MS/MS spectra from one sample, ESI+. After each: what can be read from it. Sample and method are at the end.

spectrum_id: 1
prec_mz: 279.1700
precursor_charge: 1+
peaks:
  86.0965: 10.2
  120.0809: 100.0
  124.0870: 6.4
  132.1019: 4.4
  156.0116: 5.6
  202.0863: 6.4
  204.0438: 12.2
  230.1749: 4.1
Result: Tentatively H-Leu-Phe-OH, CC(C)CC(N)C(=O)NC(Cc1ccccc1)C(=O)O or a related isomer (C15H22N2O3, [M+H]+). Class: Carboxylic acids and derivatives. Confidence 0.60. Eluted at 2.5 min.
Possible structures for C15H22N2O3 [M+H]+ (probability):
  H-Leu-Phe-OH, CC(C)CC(N)C(=O)NC(Cc1ccccc1)C(=O)O: 10%
  H-Phe-Leu-OH, CC(C)CC(NC(=O)C(N)Cc1ccccc1)C(=O)O: 6%
  H-Ile-Phe, CCC(C)C(N)C(=O)NC(Cc1ccccc1)C(=O)O: 5%
  not listed: 79%
Peak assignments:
  202.0863 C12H12NO2+ (C3H11NO lost)
  132.1019 C6H14NO2+
  120.0809 C8H10N+
  86.0965 C5H12N+

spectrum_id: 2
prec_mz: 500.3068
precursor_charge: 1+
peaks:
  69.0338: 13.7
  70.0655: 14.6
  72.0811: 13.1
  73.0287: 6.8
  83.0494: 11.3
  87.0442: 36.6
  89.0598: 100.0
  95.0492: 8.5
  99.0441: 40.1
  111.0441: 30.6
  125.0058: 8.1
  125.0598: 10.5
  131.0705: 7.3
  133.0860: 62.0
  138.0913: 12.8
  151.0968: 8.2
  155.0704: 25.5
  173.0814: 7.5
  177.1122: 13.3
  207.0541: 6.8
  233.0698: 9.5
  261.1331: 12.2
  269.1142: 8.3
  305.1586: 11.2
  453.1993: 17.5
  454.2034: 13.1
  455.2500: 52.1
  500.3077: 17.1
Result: Ion formula probably C22H46NO11+. Confidence 0.64. Eluted at 2.5 min.
Possible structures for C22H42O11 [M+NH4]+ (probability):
  CCOCCOCCOCCOC1COC2C(OCCOCCOCCOCCO)COC12 (in silico): 12%
  not listed: 88%
Peak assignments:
  500.3077 C22H46NO11+ (precursor)
  455.2500 C20H39O11+ (C2H7N lost)
  261.1331 C12H21O6+
  177.1122 C8H17O4+
  173.0814 C8H13O4+
  155.0704 C8H11O3+
  151.0968 C6H15O4+
  131.0705 C6H11O3+
  125.0598 C7H9O2+
  111.0441 C6H7O2+
  99.0441 C5H7O2+
  95.0492 C6H7O+
  89.0598 C4H9O2+
  87.0442 C4H7O2+
  83.0494 C5H7O+
  73.0287 C3H5O2+
  69.0338 C4H5O+

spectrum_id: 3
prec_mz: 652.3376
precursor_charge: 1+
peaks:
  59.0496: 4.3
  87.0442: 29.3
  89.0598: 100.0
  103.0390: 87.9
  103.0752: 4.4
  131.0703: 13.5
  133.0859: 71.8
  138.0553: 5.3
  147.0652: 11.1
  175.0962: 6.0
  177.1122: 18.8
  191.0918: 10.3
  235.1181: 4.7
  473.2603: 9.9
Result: Likely formula C26H50O17 ([M+NH4]+, ion C26H54NO17+). Class: Organooxygen compounds. This scan alone may not settle the call. Confidence 0.85. Eluted at 2.6 min.
Possible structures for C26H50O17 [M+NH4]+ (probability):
  O=C(O)C1OC(OCCOCCOCCOCCOCCOCCOCCOCCOCCOCCO)C(O)C(O)C1O (in silico): 12%
  not listed: 88%
Peak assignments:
  473.2603 C20H41O12+
  235.1181 C10H19O6+
  191.0918 C8H15O5+
  177.1122 C8H17O4+
  175.0962 C8H15O4+
  147.0652 C6H11O4+
  131.0703 C6H11O3+
  103.0752 C5H11O2+
  103.0390 C4H7O3+
  89.0598 C4H9O2+
  87.0442 C4H7O2+
  59.0496 C3H7O+

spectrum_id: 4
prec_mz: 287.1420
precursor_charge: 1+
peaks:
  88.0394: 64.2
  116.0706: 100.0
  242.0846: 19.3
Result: Ion formula probably C13H23N2O3S+. This ion alone may not settle the call. Confidence 0.60. Eluted at 2.6 min.
Peak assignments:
  242.0846 C11H16NO3S+ (C2H7N lost)
  116.0706 C5H10NO2+
  88.0394 C3H6NO2+

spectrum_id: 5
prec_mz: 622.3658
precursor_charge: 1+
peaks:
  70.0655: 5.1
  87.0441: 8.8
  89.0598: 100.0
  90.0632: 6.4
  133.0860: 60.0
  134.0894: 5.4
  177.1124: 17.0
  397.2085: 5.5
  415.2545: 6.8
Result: Likely formula C26H52O15 ([M+NH4]+, ion C26H56NO15+). Confidence 0.71. Eluted at 2.5 min.
Possible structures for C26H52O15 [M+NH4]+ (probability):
  CC1OC(OCCOCCOCCOCCOCCOCCOCCOCCOCCOCCO)C(O)C(O)C1O (in silico): 10%
  OCCOCCOCCOCCOCCOCCOCCOCCOCCOCCOC1CC(O)C(O)C(CO)O1 (in silico): 3%
  not listed: 87%
Peak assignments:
  415.2545 C18H39O10+
  177.1124 C8H17O4+
  89.0598 C4H9O2+
  87.0441 C4H7O2+

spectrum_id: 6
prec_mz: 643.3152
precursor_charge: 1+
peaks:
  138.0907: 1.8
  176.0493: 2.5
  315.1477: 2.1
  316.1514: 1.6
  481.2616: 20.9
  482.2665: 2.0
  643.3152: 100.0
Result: Ion formula probably C26H52NaO16+. This scan alone may not settle the call. Confidence 0.69. Eluted at 2.5 min.
Peak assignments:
  643.3152 C26H52NaO16+ (precursor)
  481.2616 C20H42NaO11+

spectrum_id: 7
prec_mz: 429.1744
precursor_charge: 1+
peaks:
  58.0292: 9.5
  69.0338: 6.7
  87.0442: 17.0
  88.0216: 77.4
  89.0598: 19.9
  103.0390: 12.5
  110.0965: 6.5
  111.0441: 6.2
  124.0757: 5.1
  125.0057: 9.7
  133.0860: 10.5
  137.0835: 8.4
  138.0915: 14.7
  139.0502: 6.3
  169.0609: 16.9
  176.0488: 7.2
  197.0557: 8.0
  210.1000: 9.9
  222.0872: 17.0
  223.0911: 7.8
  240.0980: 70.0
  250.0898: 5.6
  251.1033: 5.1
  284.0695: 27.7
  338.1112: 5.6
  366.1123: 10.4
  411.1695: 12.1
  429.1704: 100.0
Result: Low-mass fragments fit 169.0609 C7H9N2O3+, 139.0502 C6H7N2O2+, 138.0915 C8H12NO+, 124.0757 C7H10NO+, 111.0441 C6H7O2+, 110.0965 C7H12N+, 103.0390 C4H7O3+, 89.0598 C4H9O2+, 87.0442 C4H7O2+, 69.0338 C4H5O+, 58.0292 C2H4NO+. Possible markers: 89.0598 (polyethylene glycol unit). No confident formula. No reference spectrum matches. Eluted at 2.5 min.

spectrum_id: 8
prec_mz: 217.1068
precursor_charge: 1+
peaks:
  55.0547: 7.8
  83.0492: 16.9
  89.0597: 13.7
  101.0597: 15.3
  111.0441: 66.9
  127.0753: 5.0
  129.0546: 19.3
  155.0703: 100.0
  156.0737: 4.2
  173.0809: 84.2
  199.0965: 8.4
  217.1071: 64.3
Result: Tentatively Lactone G (AA-DEG), O=C1CCCCC(=O)OCCOCCO1 (C10H16O5, [M+H]+). Confidence 0.63. Eluted at 2.6 min.
Possible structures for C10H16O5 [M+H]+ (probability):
  Lactone G (AA-DEG), O=C1CCCCC(=O)OCCOCCO1: 63%
  not listed: 37%
Peak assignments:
  217.1071 C10H17O5+ (precursor)
  199.0965 C10H15O4+ (H2O lost)
  173.0809 C8H13O4+ (C2H4O lost)
  155.0703 C8H11O3+ (C2H6O2 lost)
  129.0546 C6H9O3+ (C4H8O2 lost)
  127.0753 C7H11O2+ (C3H6O3 lost)
  111.0441 C6H7O2+
  101.0597 C5H9O2+
  89.0597 C4H9O2+
  83.0492 C5H7O+
  55.0547 C4H7+

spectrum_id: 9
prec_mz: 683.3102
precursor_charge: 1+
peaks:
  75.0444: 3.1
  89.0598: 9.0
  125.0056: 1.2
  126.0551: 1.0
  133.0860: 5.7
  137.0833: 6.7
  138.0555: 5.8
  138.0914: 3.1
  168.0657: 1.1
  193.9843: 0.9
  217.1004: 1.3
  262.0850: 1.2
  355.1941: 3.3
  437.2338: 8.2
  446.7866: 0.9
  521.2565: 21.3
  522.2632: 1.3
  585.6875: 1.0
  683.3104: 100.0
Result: Neutral losses: C6H10O5 to 521.2565. Low-mass fragments fit 168.0657 C8H10NO3+, 138.0914 C8H12NO+, 138.0555 C7H8NO2+, 89.0598 C4H9O2+, 75.0444 C3H7O2+. Possible markers: 89.0598 (polyethylene glycol unit). No confident formula. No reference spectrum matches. Eluted at 2.5 min.

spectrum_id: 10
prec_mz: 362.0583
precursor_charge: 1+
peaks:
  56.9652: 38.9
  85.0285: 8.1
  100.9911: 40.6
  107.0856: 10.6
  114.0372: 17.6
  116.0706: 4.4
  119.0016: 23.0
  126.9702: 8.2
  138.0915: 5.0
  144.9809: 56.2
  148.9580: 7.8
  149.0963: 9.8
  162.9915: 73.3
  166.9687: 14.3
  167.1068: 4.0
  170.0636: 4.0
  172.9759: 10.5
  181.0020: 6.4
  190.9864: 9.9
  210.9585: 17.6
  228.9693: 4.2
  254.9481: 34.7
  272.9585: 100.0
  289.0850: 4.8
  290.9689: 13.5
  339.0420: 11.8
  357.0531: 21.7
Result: Likely calcium adduct ion: CaC12H20NO7S+. Confidence 0.62. Eluted at 2.5 min.

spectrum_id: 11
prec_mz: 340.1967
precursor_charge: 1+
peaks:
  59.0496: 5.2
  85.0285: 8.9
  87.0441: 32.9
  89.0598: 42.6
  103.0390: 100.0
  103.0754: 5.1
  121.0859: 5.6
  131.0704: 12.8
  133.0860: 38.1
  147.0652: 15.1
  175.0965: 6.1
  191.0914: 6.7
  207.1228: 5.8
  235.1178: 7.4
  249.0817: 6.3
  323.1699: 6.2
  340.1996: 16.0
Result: Tentatively 1,4,7,10,13,16,19-heptaoxacyclohenicosan-2-one, O=C1COCCOCCOCCOCCOCCOCCO1 (C14H26O8, [M+NH4]+). Confidence 0.64. Eluted at 2.5 min.
Possible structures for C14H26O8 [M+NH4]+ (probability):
  1,4,7,10,13,16,19-heptaoxacyclohenicosan-2-one, O=C1COCCOCCOCCOCCOCCOCCO1: 64%
  not listed: 36%
Peak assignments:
  340.1996 C14H30NO8+ (precursor)
  323.1699 C14H27O8+ (NH3 lost)
  235.1178 C10H19O6+
  207.1228 C9H19O5+
  191.0914 C8H15O5+
  175.0965 C8H15O4+
  147.0652 C6H11O4+
  131.0704 C6H11O3+
  121.0859 C5H13O3+
  103.0754 C5H11O2+
  103.0390 C4H7O3+
  89.0598 C4H9O2+
  87.0441 C4H7O2+
  85.0285 C4H5O2+
  59.0496 C3H7O+

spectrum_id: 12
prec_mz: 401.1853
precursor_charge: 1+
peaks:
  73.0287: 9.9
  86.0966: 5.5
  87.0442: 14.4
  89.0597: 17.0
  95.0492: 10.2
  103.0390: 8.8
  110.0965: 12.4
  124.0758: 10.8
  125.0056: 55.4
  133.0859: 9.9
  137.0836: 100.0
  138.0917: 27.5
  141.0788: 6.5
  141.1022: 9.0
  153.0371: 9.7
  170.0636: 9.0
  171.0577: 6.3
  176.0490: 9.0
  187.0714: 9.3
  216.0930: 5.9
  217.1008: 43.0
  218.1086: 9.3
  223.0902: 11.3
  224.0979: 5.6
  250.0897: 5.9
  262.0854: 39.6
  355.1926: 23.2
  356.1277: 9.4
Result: Low-mass fragments fit 141.1022 C7H13N2O+, 138.0917 C8H12NO+, 124.0758 C7H10NO+, 110.0965 C7H12N+, 103.0390 C4H7O3+, 95.0492 C6H7O+, 89.0597 C4H9O2+, 87.0442 C4H7O2+, 86.0966 C5H12N+, 73.0287 C3H5O2+. Possible markers: 89.0597 (polyethylene glycol unit). No confident formula. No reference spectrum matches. Eluted at 2.5 min.

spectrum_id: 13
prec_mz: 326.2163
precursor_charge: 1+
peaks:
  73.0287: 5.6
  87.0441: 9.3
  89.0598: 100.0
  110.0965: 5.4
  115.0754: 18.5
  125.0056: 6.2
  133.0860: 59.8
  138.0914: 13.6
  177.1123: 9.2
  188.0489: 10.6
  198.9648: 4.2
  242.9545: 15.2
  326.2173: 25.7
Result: Likely formula C14H28O7 ([M+NH4]+, ion C14H32NO7+). Confidence 0.90. Eluted at 2.5 min.
Possible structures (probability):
  21-Crown-7, C1COCCOCCOCCOCCOCCOCCO1 as [M+NH4]+: 45%
  C=COCCOCCOCCOCCOCCOCCO as [M+NH4]+: 12%
  2-methyl-1,3,6,9,12,15,18-heptaoxacycloicosane, CC1OCCOCCOCCOCCOCCOCCO1 as [M+NH4]+: 7%
  NCCOCCOCCOCCOCCOCCOCCO as [M+H]+: 3%
  not listed: 33%
Peak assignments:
  326.2173 C14H32NO7+ (precursor)
  177.1123 C8H17O4+
  115.0754 C6H11O2+
  89.0598 C4H9O2+
  87.0441 C4H7O2+
  73.0287 C3H5O2+

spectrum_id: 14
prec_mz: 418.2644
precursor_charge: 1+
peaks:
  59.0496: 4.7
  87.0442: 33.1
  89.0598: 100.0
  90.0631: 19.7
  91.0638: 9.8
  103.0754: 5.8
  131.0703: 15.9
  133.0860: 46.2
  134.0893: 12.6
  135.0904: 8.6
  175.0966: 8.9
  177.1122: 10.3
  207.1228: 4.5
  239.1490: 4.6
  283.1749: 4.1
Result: Likely formula C17H36O10 ([M+NH4]+, ion C17H40NO10+). Confidence 0.85. Eluted at 2.5 min.
Possible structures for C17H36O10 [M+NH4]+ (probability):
  OCCOCCOCCOCCOCCOCC(O)COCCOCCO (in silico): 5%
  OCCOCCOCCOCCOCCOCCOCCOCCOCO (in silico): 4%
  COC(O)COCCOCCOCCOCCOCCOCCOCCO: 3%
  not listed: 88%
Peak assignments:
  283.1749 C12H27O7+
  239.1490 C10H23O6+
  207.1228 C9H19O5+
  177.1122 C8H17O4+
  175.0966 C8H15O4+
  131.0703 C6H11O3+
  103.0754 C5H11O2+
  89.0598 C4H9O2+
  87.0442 C4H7O2+
  59.0496 C3H7O+

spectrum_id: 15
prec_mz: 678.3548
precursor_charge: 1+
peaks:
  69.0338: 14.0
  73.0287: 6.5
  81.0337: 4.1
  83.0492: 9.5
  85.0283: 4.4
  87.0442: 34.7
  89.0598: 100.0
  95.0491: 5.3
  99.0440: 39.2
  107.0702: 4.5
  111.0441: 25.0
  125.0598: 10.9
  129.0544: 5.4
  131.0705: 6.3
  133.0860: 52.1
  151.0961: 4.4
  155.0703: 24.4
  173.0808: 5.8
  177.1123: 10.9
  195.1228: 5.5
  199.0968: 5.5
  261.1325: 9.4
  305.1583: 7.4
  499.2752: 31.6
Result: Low-mass fragments fit 155.0703 C8H11O3+, 131.0705 C6H11O3+, 125.0598 C7H9O2+, 111.0441 C6H7O2+, 99.0440 C5H7O2+, 89.0598 C4H9O2+, 87.0442 C4H7O2+, 83.0492 C5H7O+, 73.0287 C3H5O2+, 69.0338 C4H5O+. Possible markers: 89.0598 (polyethylene glycol unit). Ranked ion formulas (unconfirmed): C28H56NO17+, score 0.35. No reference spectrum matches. Eluted at 2.5 min.

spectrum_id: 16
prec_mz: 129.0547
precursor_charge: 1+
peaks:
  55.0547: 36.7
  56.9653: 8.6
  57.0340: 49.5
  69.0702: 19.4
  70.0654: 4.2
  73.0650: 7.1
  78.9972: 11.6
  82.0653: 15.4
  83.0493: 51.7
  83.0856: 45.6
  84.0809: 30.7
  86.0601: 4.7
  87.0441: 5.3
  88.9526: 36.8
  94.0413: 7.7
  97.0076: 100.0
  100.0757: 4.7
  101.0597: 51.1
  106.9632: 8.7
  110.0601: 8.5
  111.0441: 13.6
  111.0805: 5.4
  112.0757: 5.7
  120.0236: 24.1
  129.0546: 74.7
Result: Neutral losses: H2O to 111.0441, CO to 101.0597, CH2O2 to 83.0493, C2H2O3 to 55.0547. Low-mass fragments fit 111.0441 C6H7O2+, 101.0597 C5H9O2+, 87.0441 C4H7O2+, 83.0493 C5H7O+, 73.0650 C4H9O+, 69.0702 C5H9+, 57.0340 C3H5O+, 55.0547 C4H7+. No confident formula. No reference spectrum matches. Eluted at 2.5 min.

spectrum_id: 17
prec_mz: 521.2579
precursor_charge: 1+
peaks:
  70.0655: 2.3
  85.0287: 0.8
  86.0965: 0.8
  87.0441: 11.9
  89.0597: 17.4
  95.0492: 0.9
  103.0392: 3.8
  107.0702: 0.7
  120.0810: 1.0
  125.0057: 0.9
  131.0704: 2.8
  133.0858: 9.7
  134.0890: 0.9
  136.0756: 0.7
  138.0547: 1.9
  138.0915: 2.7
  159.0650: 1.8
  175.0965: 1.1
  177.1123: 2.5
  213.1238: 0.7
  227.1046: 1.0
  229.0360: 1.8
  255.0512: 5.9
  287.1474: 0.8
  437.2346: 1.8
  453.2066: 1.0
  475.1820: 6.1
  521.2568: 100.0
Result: Low-mass fragments fit 138.0915 C8H12NO+, 131.0704 C6H11O3+, 120.0810 C8H10N+, 103.0392 C4H7O3+, 95.0492 C6H7O+, 89.0597 C4H9O2+, 87.0441 C4H7O2+, 70.0655 C4H8N+. Possible markers: 89.0597 (polyethylene glycol unit). No confident formula. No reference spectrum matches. Eluted at 2.6 min.

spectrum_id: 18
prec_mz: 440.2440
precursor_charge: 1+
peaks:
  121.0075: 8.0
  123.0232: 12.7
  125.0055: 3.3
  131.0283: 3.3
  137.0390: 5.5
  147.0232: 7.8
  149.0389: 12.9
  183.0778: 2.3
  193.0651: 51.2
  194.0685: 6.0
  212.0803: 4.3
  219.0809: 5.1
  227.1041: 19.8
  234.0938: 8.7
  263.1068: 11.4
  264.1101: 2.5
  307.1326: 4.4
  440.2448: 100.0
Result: Ion formula probably C17H39NNaO10+. This ion alone may not settle the call. Eluted at 2.6 min.

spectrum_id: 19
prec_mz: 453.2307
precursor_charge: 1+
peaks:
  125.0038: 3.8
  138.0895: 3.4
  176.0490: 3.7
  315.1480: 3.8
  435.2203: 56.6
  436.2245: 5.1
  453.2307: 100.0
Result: Neutral losses: H2O to 435.2203. Ranked ion formulas (unconfirmed): C25H30FN4O3+, score 0.20. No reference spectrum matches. Eluted at 2.5 min.

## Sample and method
Source: Homo sapiens
MS platform: Q Exactive
Study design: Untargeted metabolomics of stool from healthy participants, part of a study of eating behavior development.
Method: C18 RP-UHPLC, Q Exactive, positive mode
Clinical group: healthy
Extract: ethanol-water (9:1)
Material: stool
Project: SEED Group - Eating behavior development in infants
